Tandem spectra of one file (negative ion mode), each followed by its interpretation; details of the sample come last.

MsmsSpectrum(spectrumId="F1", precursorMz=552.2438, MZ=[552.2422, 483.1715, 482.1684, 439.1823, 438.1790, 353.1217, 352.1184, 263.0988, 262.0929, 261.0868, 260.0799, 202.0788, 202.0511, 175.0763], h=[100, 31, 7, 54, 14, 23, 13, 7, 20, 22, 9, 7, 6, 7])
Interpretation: Tentative composition C30H35N2O8-. What was isolated is the M+1 isotope of that ion.

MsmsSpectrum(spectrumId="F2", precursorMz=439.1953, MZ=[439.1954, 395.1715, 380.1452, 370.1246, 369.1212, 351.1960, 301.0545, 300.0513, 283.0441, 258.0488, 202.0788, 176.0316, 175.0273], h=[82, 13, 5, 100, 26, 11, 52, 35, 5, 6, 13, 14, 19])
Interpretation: Tentative composition C25H28NO6-. What was isolated is the M+1 isotope of that ion.

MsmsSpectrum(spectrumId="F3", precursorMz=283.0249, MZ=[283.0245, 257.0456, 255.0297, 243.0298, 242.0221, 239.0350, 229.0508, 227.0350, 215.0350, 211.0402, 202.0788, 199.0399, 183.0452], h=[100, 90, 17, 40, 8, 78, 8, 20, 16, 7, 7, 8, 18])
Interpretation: The ion is C15H7O6-. Confidence 1.00.
Fragment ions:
  283.0245 C15H7O6- precursor
  227.0350 C13H7O4- (loss of C2O2)
  211.0402 C13H7O3- (loss of C2O3)
  199.0399 C12H7O3- (loss of C3O3)
  183.0452 C12H7O2- (loss of C3O4)

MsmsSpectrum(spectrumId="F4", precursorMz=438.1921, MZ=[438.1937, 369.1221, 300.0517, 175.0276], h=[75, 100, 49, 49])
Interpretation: Ion C25H28NO6-, likely [M-H]- of C25H29NO6; structure open. Confidence 0.82.
Fragment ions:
  438.1937 C25H28NO6- precursor
  369.1221 C20H19NO6-•
  300.0517 C15H10NO6-
  175.0276 C9H5NO3-•

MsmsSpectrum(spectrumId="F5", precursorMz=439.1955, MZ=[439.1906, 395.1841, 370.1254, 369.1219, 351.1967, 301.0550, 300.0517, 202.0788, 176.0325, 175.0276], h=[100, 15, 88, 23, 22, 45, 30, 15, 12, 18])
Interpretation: Tentative composition C25H28NO6-. What was isolated is the M+1 isotope of that ion.

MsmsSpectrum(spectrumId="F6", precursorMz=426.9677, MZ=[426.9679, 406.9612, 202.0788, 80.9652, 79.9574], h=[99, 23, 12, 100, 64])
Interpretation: Likely inorganic or metal-containing ion. Confidence 0.80.

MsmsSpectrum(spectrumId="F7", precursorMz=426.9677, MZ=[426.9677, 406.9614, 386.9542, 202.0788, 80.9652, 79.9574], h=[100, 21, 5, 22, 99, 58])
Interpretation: Likely inorganic or metal-containing ion. Confidence 0.80.

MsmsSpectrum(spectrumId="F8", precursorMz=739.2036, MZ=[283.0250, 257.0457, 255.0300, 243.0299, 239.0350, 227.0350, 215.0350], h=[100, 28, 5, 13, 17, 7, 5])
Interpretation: Ranked ion formulas (unconfirmed): C40H35O14- 0.72. The first would be C40H36O14 as [M-H]-. Assuming C40H35O14-: fragment formulas: 257.0457 C14H9O5-, 243.0299 C13H7O5-, 227.0350 C13H7O4-, 215.0350 C12H7O4-.

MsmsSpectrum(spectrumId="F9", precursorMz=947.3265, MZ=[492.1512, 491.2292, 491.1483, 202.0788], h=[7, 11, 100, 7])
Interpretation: Tentative composition C50H56ClO16-. Another ion of the same compound would help confirm this. Confidence 0.89.
Fragment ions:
  491.2292 C26H35O9-
  491.1483 C25H28ClO8-

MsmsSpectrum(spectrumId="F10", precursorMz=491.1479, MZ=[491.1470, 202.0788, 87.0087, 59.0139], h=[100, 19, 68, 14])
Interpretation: Tentative composition C25H28ClO8-. Confidence 0.54.
Fragment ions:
  491.1470 C25H28ClO8- precursor
  87.0087 C3H3O3-
  59.0139 C2H3O2-

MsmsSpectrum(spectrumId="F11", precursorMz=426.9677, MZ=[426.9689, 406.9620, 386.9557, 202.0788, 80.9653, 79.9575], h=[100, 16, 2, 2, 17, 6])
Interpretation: Likely inorganic or metal-containing ion. Confidence 0.80.

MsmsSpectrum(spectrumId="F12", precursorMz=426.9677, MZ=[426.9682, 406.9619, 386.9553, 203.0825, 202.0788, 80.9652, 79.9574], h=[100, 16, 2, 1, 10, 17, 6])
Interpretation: Likely inorganic or metal-containing ion. Confidence 0.80.

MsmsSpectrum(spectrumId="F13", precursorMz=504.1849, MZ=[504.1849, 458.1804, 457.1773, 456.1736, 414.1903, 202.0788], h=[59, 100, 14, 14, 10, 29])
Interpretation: Tentative composition C21H26N7O8-. Confidence 0.63.
Fragment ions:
  504.1849 C21H26N7O8- precursor
  458.1804 C20H24N7O6- (loss of CH2O2)
  414.1903 C19H24N7O4- (loss of C2H2O4)

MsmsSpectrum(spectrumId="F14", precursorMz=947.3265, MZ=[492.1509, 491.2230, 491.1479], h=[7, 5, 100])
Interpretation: Tentative composition C50H56ClO16-. Another ion of the same compound would help confirm this. Confidence 0.90.
Fragment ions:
  491.2230 C33H31O4-
  491.1479 C25H28ClO8-

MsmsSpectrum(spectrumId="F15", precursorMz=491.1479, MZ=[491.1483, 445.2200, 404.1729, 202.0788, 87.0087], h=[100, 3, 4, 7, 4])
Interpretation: Tentatively Dehydroaustinol, C=C1C2(C=CC(=O)OC2(C)C)CCC2(C)C13OC14C(=O)OC(C)(C(=C)C12C(=O)OC4C)C3O (C25H28O8, [M+Cl]-). Class: Furopyrans. Another ion of the same compound would help confirm this. Confidence 0.54.
Fragment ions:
  491.1483 C25H28ClO8- precursor
  87.0087 C3H3O3-
